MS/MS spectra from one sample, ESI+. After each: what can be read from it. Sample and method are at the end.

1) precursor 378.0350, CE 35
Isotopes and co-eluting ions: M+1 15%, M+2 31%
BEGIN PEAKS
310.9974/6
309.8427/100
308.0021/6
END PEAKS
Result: Reads as inorganic or metal-containing ion. A better scan would help confirm this. Retention 2245 s.

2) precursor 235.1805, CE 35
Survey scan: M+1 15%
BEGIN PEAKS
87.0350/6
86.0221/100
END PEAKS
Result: Tentative composition C14H23N2O+. Some main peaks are unassigned, so the spectrum may be mixed. Retention 2246 s.

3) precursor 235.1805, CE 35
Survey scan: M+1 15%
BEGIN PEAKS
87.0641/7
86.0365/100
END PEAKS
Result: Tentative composition C14H23N2O+. Some main peaks are unassigned, so the spectrum may be mixed. Retention 2270 s.

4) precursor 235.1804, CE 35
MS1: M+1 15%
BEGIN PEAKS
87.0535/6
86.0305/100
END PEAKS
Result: Tentative composition C14H23N2O+. Some main peaks are unassigned, so the spectrum may be mixed. Retention 2244 s.

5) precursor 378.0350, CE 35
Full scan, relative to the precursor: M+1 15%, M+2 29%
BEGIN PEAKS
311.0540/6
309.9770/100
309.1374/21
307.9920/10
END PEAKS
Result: Reads as inorganic or metal-containing ion. A better scan would help confirm this. Retention 2266 s.

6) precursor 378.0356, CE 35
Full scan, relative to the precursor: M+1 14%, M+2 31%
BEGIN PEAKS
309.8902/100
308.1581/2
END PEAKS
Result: Reads as inorganic or metal-containing ion. A better scan would help confirm this. Retention 2225 s.

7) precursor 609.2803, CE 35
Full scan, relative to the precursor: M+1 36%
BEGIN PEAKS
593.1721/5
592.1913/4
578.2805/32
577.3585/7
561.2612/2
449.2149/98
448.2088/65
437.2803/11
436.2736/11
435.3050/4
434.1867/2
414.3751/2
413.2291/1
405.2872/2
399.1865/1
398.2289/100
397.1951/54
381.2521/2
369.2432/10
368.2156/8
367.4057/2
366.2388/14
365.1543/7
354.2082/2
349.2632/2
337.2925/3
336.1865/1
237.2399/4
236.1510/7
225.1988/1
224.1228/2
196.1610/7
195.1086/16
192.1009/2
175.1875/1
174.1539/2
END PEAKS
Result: [M+H]+ of C33H40N2O9; best candidate, uncertain: Reserpine, COC(=O)C1C2CC3c4[nH]c5cc(OC)ccc5c4CCN3CC2CC(OC(=O)c2cc(OC)c(OC)c(OC)c2)C1OC. A better scan would help confirm this. Retention 2263 s.
Possible structures for C33H40N2O9 [M+H]+ (probability): Reserpine, COC(=O)C1C2CC3c4[nH]c5cc(OC)ccc5c4CCN3CC2CC(OC(=O)c2cc(OC)c(OC)c(OC)c2)C1OC (58%); Methoserpidine, COC(=O)C1C2CC3c4[nH]c5ccc(OC)cc5c4CCN3CC2CC(OC(=O)c2cc(OC)c(OC)c(OC)c2)C1OC (14%); other (28%)

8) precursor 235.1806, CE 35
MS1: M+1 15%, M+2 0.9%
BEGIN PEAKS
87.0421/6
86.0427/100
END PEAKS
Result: Tentative composition C14H23N2O+. Some main peaks are unassigned, so the spectrum may be mixed. Retention 2250 s.

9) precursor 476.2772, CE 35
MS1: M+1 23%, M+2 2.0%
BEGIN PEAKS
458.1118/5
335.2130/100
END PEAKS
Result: Tentative composition C23H43NO7P+. A better scan would help confirm this. Retention 2267 s.

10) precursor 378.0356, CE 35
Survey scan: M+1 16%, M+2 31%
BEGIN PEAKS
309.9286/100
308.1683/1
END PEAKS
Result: Reads as inorganic or metal-containing ion. A better scan would help confirm this. Retention 2227 s.

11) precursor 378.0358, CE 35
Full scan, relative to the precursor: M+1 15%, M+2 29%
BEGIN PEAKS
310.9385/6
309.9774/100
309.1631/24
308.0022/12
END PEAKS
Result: Reads as inorganic or metal-containing ion. Retention 2210 s.

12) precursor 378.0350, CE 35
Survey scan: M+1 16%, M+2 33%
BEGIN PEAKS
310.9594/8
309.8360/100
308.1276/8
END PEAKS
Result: Reads as inorganic or metal-containing ion. A better scan would help confirm this. Retention 2198 s.

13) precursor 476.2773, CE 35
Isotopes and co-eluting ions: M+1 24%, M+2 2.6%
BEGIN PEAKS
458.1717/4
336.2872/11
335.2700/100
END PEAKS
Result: A weak lead: LPE 18:3, C23H42NO7P, [M+H]+. A better scan would help confirm this. Retention 2269 s.

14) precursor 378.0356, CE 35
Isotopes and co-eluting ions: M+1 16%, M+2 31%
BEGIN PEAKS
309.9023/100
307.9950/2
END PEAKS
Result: Reads as inorganic or metal-containing ion. A better scan would help confirm this. Retention 2213 s.

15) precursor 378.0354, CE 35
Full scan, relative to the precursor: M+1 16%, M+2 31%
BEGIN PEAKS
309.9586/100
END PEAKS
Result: Reads as inorganic or metal-containing ion. A better scan would help confirm this. Retention 2212 s.

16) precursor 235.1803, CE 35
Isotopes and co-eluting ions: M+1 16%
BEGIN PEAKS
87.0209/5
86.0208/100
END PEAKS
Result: Tentative composition C14H23N2O+. Some main peaks are unassigned, so the spectrum may be mixed. Retention 2261 s.

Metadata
Listed for the study as a whole: Jatropha curcas, blank sample
Mass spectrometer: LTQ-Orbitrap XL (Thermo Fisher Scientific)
Run details: isolate: KDRI2022_SE15_JC0003; dev stage: stage 3; tissue: fruit
Title: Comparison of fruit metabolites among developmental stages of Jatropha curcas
